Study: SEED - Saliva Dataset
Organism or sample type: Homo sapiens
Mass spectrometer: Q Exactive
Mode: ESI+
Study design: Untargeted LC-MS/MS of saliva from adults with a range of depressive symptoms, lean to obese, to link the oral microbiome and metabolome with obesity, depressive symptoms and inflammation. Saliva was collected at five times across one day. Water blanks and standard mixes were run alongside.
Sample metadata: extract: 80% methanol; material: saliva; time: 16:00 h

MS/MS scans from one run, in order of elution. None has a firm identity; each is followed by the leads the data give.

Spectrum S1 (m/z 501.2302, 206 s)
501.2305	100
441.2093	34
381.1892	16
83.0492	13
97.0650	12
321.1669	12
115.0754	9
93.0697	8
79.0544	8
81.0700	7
Mass differences fit C2H4O2 to 441.2093, C6H12O6 to 321.1669. Small ions: 93.0697 C7H9+, 81.0700 C6H9+, 79.0544 C6H7+.

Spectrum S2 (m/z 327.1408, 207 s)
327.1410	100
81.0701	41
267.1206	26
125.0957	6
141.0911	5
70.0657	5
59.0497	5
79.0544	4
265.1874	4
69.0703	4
Mass differences fit C2H4O2 to 267.1206. Small ions: 81.0701 C6H9+, 79.0544 C6H7+, 70.0657 C4H8N+, 69.0703 C5H9+, 59.0497 C3H7O+.

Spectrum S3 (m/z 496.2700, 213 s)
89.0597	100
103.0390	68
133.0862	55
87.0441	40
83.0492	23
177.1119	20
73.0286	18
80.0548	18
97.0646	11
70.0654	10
Small ions: 133.0862 C6H13O3+, 103.0390 C4H7O3+, 89.0597 C4H9O2+, 87.0441 C4H7O2+, 73.0286 C3H5O2+, 70.0654 C4H8N+. Candidate ion formulas, none certain: C29H38NO6+ (86% of fragment height).
